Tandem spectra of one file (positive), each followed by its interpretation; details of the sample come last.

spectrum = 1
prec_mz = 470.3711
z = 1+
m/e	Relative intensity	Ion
100.1123	25	C6H14N+
119.0493	5	C8H7O+
182.1543	6	C11H20NO+
209.1652	29	C12H21N2O+
210.1491	21	C12H20NO2+
226.1910	10	C12H24N3O+
326.2803	5	C18H36N3O2+
336.2281	7
435.3345	22	C24H43N4O3+ loss of H2O + NH3
453.3442	100	C24H45N4O4+ loss of NH3
Result: Tentatively O=C1CCCCC(=O)NCCCCCCNC(=O)CCCCC(=O)NCCCCCCN1 (C24H44N4O4, [M+NH4]+). Likely class: Lactams. Observed at 5.5 min.
Candidates for C24H44N4O4 [M+NH4]+, with the chance of each: 68% O=C1CCCCC(=O)NCCCCCCNC(=O)CCCCC(=O)NCCCCCCN1; 32% none of these

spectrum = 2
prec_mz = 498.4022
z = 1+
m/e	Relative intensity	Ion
100.1122	27
182.1543	6	C11H20NO+
209.1653	23
210.1490	21	C12H20NO2+
226.1911	9
326.2820	6
336.2288	9
435.3350	21
453.3443	100	C23H49O8+ loss of C2H7N
Result: Tentative composition C25H56NO8+. This spectrum alone may not be enough to confirm it. Observed at 5.5 min.

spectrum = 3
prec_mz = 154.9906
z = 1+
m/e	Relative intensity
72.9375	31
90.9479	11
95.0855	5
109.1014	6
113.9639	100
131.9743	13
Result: Likely inorganic or metal-containing ion. Observed at 6.0 min.

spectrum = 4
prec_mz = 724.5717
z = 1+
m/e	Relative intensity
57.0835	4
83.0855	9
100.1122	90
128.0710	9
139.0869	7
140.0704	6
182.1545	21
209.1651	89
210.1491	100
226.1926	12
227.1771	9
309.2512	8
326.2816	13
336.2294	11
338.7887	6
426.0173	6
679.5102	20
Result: No annotation. Observed at 6.4 min.

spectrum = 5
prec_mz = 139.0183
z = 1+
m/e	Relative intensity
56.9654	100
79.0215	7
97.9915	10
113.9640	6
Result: Probably not a sample metabolite as such: calcium adduct ion, CaC4H7N2O+. This scan alone may not settle the call. Observed at 6.5 min.

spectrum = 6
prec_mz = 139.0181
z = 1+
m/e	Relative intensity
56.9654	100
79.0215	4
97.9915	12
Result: Probably not a sample metabolite as such: calcium adduct ion, CaC4H7N2O+. Observed at 7.2 min.

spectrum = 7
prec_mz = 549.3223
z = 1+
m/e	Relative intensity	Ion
81.0701	4	C6H9+
126.0221	100	C2H8NO3S+
159.1170	9	C12H15+
175.1120	7	C12H15O+
208.0641	7	C7H14NO4S+
211.1486	4	C16H19+
335.2375	17
353.2480	19
371.2600	6	C24H35O3+
460.2515	11	C26H38NO4S+ loss of H11NO4
478.2628	21	C26H40NO5S+ loss of H9NO3
496.2733	19	C26H42NO6S+ loss of 2 H2O + NH3
Result: C26H49N2O8S+; most likely C26H45NO8S as [M+NH4]+. No structure assigned. Likely class: Steroids and steroid derivatives. This scan alone may not settle the call. Observed at 7.6 min.

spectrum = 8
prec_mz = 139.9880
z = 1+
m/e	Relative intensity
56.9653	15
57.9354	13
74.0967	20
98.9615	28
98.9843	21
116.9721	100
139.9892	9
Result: Likely inorganic or metal-containing ion. Observed at 7.6 min.

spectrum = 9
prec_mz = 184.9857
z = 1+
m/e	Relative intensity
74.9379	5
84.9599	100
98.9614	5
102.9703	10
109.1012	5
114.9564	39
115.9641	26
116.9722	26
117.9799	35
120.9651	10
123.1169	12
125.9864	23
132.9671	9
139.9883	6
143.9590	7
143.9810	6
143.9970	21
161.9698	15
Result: Likely inorganic or metal-containing ion. Observed at 7.8 min.

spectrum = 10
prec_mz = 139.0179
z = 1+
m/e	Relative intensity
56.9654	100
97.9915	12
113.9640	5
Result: Probably not a sample metabolite as such: calcium adduct ion, CaC4H7N2O+. Observed at 7.9 min.

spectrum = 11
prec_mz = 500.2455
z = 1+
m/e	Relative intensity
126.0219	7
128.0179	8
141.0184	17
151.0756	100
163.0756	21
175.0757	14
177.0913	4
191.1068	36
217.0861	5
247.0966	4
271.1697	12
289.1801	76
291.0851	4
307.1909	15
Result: Formula candidates: C19H38N3O12+, score 0.44. Observed at 8.0 min.

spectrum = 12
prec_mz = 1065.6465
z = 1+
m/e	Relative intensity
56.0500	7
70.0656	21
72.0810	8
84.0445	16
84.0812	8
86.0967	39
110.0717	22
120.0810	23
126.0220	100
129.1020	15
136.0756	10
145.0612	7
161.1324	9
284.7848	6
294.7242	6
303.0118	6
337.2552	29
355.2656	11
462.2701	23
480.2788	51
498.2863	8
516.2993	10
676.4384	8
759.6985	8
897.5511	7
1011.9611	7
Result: Unknown. Observed at 8.1 min.

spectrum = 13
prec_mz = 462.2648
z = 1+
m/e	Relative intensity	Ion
81.0702	9	C6H9+
95.0855	8	C7H11+
105.0702	11	C8H9+
109.1016	8	C8H13+
119.0860	8	C9H11+
121.1014	8	C9H13+
126.0221	100
131.0858	9	C10H11+
133.1014	9	C10H13+
145.1015	13	C11H13+
147.1172	16	C11H15+
157.1015	8	C12H13+
159.1172	44	C12H15+
161.1327	40	C12H17+
173.1330	16	C13H17+
175.1485	14	C13H19+
185.1327	17	C14H17+
189.1281	7	C13H17O+
199.1481	20	C15H19+
208.0640	23
209.1336	11	C16H17+
213.1638	17	C16H21+
223.1489	11	C17H19+
227.1435	9	C16H19O+
227.1798	9	C17H23+
319.2423	27	C24H31+
337.2527	44	C24H33O+
462.2689	48	C29H36NO4+ precursor
Result: Tentative composition C29H36NO4+. Possibly formed in the source. Observed at 8.3 min.

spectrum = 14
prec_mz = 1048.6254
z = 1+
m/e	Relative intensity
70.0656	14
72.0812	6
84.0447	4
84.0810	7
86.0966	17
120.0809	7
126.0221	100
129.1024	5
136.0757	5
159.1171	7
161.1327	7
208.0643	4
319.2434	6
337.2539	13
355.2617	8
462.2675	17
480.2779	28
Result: Unknown. Observed at 8.3 min.

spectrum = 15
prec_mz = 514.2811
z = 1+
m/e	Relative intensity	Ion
85.0651	4	C5H9O+
93.0699	4	C7H9+
95.0857	6	C7H11+
119.0856	4	C9H11+
126.0221	100	C2H8NO3S+
145.1014	7	C11H13+
147.1172	4	C11H15+
155.0859	4	C12H11+
157.1015	7	C12H13+
159.1166	5	C12H15+
183.1170	5	C14H15+
197.1327	5	C15H17+
199.1483	8	C15H19+
208.0640	7	C7H14NO4S+
209.1328	10	C16H17+
225.1641	6	C17H21+
227.1429	17	C16H19O+
235.1481	11	C18H19+
253.1588	11	C18H21O+
307.2425	8	C23H31+
317.2268	24	C24H29+
325.2524	4	C23H33O+
335.2374	64	C24H31O+
353.2478	21	C24H33O2+
371.2605	5	C21H39O3S+
460.2535	13	C26H38NO4S+ loss of 3 H2O
478.2626	17	C26H40NO5S+ loss of 2 H2O
496.2748	12	C26H42NO6S+ loss of H2O
Result: Tentatively 7-oxo-taurodeoxycholate, CC(CCC(=O)NCCS(=O)(=O)O)C1CCC2C3C(=O)CC4CC(O)CCC4(C)C3CC(O)C12C (C26H43NO7S, [M+H]+). Likely class: Steroids and steroid derivatives. Observed at 8.4 min.
Candidates for C26H43NO7S [M+H]+, with the chance of each: 53% 7-oxo-taurodeoxycholate, CC(CCC(=O)NCCS(=O)(=O)O)C1CCC2C3C(=O)CC4CC(O)CCC4(C)C3CC(O)C12C; 47% none of these

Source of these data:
Species: Mus musculus
Acquired on: Q Exactive
Preparation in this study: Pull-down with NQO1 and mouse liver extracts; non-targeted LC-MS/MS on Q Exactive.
Material: liver extract
Dataset: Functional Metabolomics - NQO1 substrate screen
